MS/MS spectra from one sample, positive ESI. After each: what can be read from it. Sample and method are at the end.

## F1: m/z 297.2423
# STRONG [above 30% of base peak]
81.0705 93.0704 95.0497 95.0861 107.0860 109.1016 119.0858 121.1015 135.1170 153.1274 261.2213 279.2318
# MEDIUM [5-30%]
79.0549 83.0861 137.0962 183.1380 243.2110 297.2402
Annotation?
The ion is C18H33O3+. Observed at 10.6 min.
Peak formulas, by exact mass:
297.2402 C18H33O3+ precursor
261.2213 C18H29O+ (2 H2O lost)
243.2110 C18H27+ (3 H2O lost)
183.1380 C11H19O2+
153.1274 C10H17O+
137.0962 C9H13O+
135.1170 C10H15+
121.1015 C9H13+
119.0858 C9H11+
109.1016 C8H13+
107.0860 C8H11+
95.0861 C7H11+
95.0497 C6H7O+
93.0704 C7H9+
83.0861 C6H11+
81.0705 C6H9+
79.0549 C6H7+

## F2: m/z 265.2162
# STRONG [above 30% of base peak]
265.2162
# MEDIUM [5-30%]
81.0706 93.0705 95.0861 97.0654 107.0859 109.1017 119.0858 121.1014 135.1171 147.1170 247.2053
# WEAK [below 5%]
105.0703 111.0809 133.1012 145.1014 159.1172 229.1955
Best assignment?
The ion is C17H29O2+. This scan alone may not settle the call. Observed at 10.1 min.
Peak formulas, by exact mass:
265.2162 C17H29O2+ precursor
229.1955 C17H25+ (2 H2O lost)
147.1170 C11H15+
145.1014 C11H13+
135.1171 C10H15+
133.1012 C10H13+
121.1014 C9H13+
119.0858 C9H11+
111.0809 C7H11O+
109.1017 C8H13+
107.0859 C8H11+
105.0703 C8H9+
97.0654 C6H9O+
95.0861 C7H11+
93.0705 C7H9+
81.0706 C6H9+

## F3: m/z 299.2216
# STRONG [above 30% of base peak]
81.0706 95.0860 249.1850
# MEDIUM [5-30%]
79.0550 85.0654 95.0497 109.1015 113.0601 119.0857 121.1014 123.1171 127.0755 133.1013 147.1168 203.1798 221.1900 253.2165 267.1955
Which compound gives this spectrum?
A weak lead: FA 16:2;O2 methyl ester, C17H30O4, [M+H]+. Observed at 10.3 min.
Peak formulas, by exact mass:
267.1955 C16H27O3+ (CH4O lost)
253.2165 C16H29O2+ (CH2O2 lost)
249.1850 C16H25O2+ (CH6O2 lost)
221.1900 C15H25O+ (C2H6O3 lost)
203.1798 C15H23+ (C2H8O4 lost)
147.1168 C11H15+
133.1013 C10H13+
127.0755 C7H11O2+
123.1171 C9H15+
121.1014 C9H13+
119.0857 C9H11+
113.0601 C6H9O2+
109.1015 C8H13+
95.0860 C7H11+
95.0497 C6H7O+
85.0654 C5H9O+
81.0706 C6H9+
79.0550 C6H7+

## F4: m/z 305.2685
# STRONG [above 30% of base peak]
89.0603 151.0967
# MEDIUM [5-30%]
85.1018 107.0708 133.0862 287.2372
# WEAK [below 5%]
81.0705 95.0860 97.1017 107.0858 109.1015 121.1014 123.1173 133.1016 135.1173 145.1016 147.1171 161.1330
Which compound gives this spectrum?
[M+H]+ of C17H36O4; a weak lead is 2-[2-(2-undecoxyethoxy)ethoxy]ethanol, CCCCCCCCCCCOCCOCCOCCO or something close to it. Likely class: Organooxygen compounds. Observed at 10.7 min.
Peak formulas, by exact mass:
151.0967 C6H15O4+
121.1014 C9H13+
107.0708 C4H11O3+
95.0860 C7H11+
85.1018 C6H13+
Ranked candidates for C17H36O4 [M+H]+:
2-[2-(2-undecoxyethoxy)ethoxy]ethanol, CCCCCCCCCCCOCCOCCOCCO, p=69%
2-[2-[2-(8-methyldecoxy)ethoxy]ethoxy]ethanol, CCC(C)CCCCCCCOCCOCCOCCO, p=3%
something else, p=28%

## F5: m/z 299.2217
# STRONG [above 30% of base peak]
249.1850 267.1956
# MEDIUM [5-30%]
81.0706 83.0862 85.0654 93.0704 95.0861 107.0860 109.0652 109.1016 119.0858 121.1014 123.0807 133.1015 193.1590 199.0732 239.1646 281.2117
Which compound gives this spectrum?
A weak lead: FA 16:2;O2 methyl ester, C17H30O4, [M+H]+. Observed at 10.1 min.
Peak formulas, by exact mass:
281.2117 C17H29O3+ (H2O lost)
267.1956 C16H27O3+ (CH4O lost)
249.1850 C16H25O2+ (CH6O2 lost)
239.1646 C14H23O3+ (C3H8O lost)
193.1590 C13H21O+
133.1015 C10H13+
123.0807 C8H11O+
121.1014 C9H13+
119.0858 C9H11+
109.1016 C8H13+
109.0652 C7H9O+
107.0860 C8H11+
95.0861 C7H11+
93.0704 C7H9+
85.0654 C5H9O+
83.0862 C6H11+
81.0706 C6H9+

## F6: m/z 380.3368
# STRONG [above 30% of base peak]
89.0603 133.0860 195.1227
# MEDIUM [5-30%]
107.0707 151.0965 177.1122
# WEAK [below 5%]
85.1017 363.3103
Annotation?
[M+NH4]+ of C20H42O5; a weak lead is 3,6,9,12-Tetraoxatetracosan-1-ol, CCCCCCCCCCCCOCCOCCOCCOCCO or something close to it. Likely class: Organooxygen compounds. Observed at 10.8 min.
Peak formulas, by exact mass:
195.1227 C8H19O5+
151.0965 C6H15O4+
107.0707 C4H11O3+
Ranked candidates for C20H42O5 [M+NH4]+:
3,6,9,12-Tetraoxatetracosan-1-ol, CCCCCCCCCCCCOCCOCCOCCOCCO, p=69%
2-[2-[2-(2-dodecan-2-yloxyethoxy)ethoxy]ethoxy]ethanol, CCCCCCCCCCC(C)OCCOCCOCCOCCO, p=9%
2-[2-[2-(2-dodecan-3-yloxyethoxy)ethoxy]ethoxy]ethanol, CCCCCCCCCC(CC)OCCOCCOCCOCCO, p=6%
something else, p=16%

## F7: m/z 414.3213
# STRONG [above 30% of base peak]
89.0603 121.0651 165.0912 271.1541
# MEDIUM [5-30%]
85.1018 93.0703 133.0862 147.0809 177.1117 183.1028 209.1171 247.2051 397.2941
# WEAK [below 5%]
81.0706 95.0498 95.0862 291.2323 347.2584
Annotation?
Likely formula C23H40O5 ([M+NH4]+, ion C23H44NO5+). Observed at 10.8 min.
Peak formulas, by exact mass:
271.1541 C14H23O5+
209.1171 C12H17O3+
183.1028 C10H15O3+
165.0912 C10H13O2+
147.0809 C10H11O+
121.0651 C8H9O+
93.0703 C7H9+
85.1018 C6H13+
81.0706 C6H9+
Ranked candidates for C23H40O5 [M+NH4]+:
CCCCCCC(C)(C)c1ccc(OCCOCCOCCOCCO)cc1, p=30%
something else, p=70%

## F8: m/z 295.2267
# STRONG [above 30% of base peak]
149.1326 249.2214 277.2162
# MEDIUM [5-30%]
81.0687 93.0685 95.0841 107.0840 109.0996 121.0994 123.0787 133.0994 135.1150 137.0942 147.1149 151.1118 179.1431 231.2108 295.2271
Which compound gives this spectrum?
The ion is C18H31O3+. This scan alone may not settle the call. Observed at 10.1 min.
Peak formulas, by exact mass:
295.2271 C18H31O3+ precursor
277.2162 C18H29O2+ (H2O lost)
249.2214 C17H29O+ (CH2O2 lost)
231.2108 C17H27+ (CH2O2 + H2O lost)
179.1431 C12H19O+
151.1118 C10H15O+
149.1326 C11H17+

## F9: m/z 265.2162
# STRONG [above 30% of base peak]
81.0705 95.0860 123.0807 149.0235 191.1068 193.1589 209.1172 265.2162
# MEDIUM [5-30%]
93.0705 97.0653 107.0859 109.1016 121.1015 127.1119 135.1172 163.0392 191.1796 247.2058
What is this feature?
The ion is C17H29O2+. Observed at 10.3 min.
Peak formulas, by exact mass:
265.2162 C17H29O2+ precursor
247.2058 C17H27O+ (H2O lost)
193.1589 C13H21O+ (C4H8O lost)
191.1796 C14H23+ (C3H6O2 lost)
135.1172 C10H15+
127.1119 C8H15O+
123.0807 C8H11O+
121.1015 C9H13+
109.1016 C8H13+
107.0859 C8H11+
97.0653 C6H9O+
95.0860 C7H11+
93.0705 C7H9+
81.0705 C6H9+

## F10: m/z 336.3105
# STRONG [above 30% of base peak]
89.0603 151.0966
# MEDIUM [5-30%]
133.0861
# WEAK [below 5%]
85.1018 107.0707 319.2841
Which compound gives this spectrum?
Likely Triethylene Glycol Monododecyl Ether, CCCCCCCCCCCCOCCOCCOCCO or a close isomer (C18H38O4, [M+NH4]+). Likely class: Organooxygen compounds. Observed at 10.8 min.
Peak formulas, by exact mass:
151.0966 C6H15O4+
107.0707 C4H11O3+
85.1018 C6H13+
Ranked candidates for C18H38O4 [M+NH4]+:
Triethylene Glycol Monododecyl Ether, CCCCCCCCCCCCOCCOCCOCCO, p=72%
2-[2-[2-(10-methylundecoxy)ethoxy]ethoxy]ethanol, CC(C)CCCCCCCCCOCCOCCOCCO, p=6%
2-[2-[2-(3-methylundecoxy)ethoxy]ethoxy]ethanol, CCCCCCCCC(C)CCOCCOCCOCCO, p=5%
2-[2-[2-(9-methylundecoxy)ethoxy]ethoxy]ethanol, CCC(C)CCCCCCCCOCCOCCOCCO, p=4%
2-[2-[2-(5-methylundecoxy)ethoxy]ethoxy]ethanol, CCCCCCC(C)CCCCOCCOCCOCCO, p=3%
something else, p=10%

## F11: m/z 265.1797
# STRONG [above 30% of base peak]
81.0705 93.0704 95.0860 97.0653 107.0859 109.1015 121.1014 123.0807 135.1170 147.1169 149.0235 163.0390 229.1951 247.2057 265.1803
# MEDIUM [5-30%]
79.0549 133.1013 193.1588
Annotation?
The ion is C16H25O3+. Observed at 10.3 min.
Peak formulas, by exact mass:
265.1803 C16H25O3+ precursor
193.1588 C13H21O+ (C3H4O2 lost)
147.1169 C11H15+
135.1170 C10H15+
133.1013 C10H13+
123.0807 C8H11O+
121.1014 C9H13+
109.1015 C8H13+
107.0859 C8H11+
97.0653 C6H9O+
95.0860 C7H11+
93.0704 C7H9+
81.0705 C6H9+
79.0549 C6H7+
Ranked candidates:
furan-2-ylmethyl undec-10-enoate, C=CCCCCCCCCC(=O)OCc1ccco1 as [M+H]+, p=6%
bis(prop-2-enyl) decanedioate, C=CCOC(=O)CCCCCCCCC(=O)OCC=C as [M+H-H2O]+, p=5%
something else, p=89%

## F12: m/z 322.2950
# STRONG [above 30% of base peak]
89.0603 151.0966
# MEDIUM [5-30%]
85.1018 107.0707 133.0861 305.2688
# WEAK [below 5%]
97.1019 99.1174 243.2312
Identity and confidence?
[M+NH4]+ of C17H36O4; a weak lead is 2-[2-(2-undecoxyethoxy)ethoxy]ethanol, CCCCCCCCCCCOCCOCCOCCO or something close to it. Likely class: Organooxygen compounds. Observed at 10.7 min.
Peak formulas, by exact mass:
305.2688 C17H37O4+ (NH3 lost)
151.0966 C6H15O4+
107.0707 C4H11O3+
85.1018 C6H13+
Ranked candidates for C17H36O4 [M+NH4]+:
2-[2-(2-undecoxyethoxy)ethoxy]ethanol, CCCCCCCCCCCOCCOCCOCCO, p=69%
2-[2-[2-(9-methyldecoxy)ethoxy]ethoxy]ethanol, CC(C)CCCCCCCCOCCOCCOCCO, p=7%
something else, p=24%

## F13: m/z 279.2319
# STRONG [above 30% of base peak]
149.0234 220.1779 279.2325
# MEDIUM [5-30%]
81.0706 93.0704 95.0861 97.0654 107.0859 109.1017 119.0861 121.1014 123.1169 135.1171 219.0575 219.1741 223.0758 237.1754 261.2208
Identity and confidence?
The ion is C18H31O2+. Observed at 10.4 min.
Peak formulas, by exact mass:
279.2325 C18H31O2+ precursor
219.1741 C15H23O+ (C3H8O lost)
135.1171 C10H15+
123.1169 C9H15+
121.1014 C9H13+
119.0861 C9H11+
109.1017 C8H13+
107.0859 C8H11+
97.0654 C6H9O+
95.0861 C7H11+
93.0704 C7H9+
81.0706 C6H9+

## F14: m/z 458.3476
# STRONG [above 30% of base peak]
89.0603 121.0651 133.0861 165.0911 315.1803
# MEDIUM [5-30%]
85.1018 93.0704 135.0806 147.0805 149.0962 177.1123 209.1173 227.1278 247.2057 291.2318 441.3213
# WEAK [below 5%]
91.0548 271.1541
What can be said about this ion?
[M+NH4]+ of C25H44O6; a weak lead is CCCCCCCCCc1ccc(OCCOCCOCCOCCOCCO)cc1 or something close to it. Observed at 10.7 min.
Peak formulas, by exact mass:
441.3213 C25H45O6+ (NH3 lost)
315.1803 C16H27O6+
271.1541 C14H23O5+
247.2057 C17H27O+
227.1278 C12H19O4+
209.1173 C12H17O3+
165.0911 C10H13O2+
149.0962 C10H13O+
147.0805 C10H11O+
135.0806 C9H11O+
121.0651 C8H9O+
93.0704 C7H9+
91.0548 C7H7+
85.1018 C6H13+
Ranked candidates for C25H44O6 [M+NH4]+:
CCCCCCC(C)(C)c1ccc(OCCOCCOCCOCCOCCO)cc1, p=28%
CCCCCCCCCc1ccc(OCCOCCOCCOCCOCCO)cc1, p=14%
something else, p=58%

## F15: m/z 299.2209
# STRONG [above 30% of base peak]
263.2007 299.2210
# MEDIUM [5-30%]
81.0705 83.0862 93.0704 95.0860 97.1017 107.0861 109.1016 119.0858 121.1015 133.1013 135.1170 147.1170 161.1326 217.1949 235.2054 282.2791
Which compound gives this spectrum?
The ion is C17H31O4+. Observed at 10.0 min.
Peak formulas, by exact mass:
299.2210 C17H31O4+ precursor
263.2007 C17H27O2+ (2 H2O lost)
235.2054 C16H27O+ (CH2O2 + H2O lost)
217.1949 C16H25+ (CH6O4 lost)
161.1326 C12H17+
147.1170 C11H15+
135.1170 C10H15+
133.1013 C10H13+
121.1015 C9H13+
119.0858 C9H11+
109.1016 C8H13+
107.0861 C8H11+
97.1017 C7H13+
95.0860 C7H11+
93.0704 C7H9+
83.0862 C6H11+
81.0705 C6H9+

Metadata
Source given for the study: environmental samples
Mass spectrometer: Q Exactive
Preparation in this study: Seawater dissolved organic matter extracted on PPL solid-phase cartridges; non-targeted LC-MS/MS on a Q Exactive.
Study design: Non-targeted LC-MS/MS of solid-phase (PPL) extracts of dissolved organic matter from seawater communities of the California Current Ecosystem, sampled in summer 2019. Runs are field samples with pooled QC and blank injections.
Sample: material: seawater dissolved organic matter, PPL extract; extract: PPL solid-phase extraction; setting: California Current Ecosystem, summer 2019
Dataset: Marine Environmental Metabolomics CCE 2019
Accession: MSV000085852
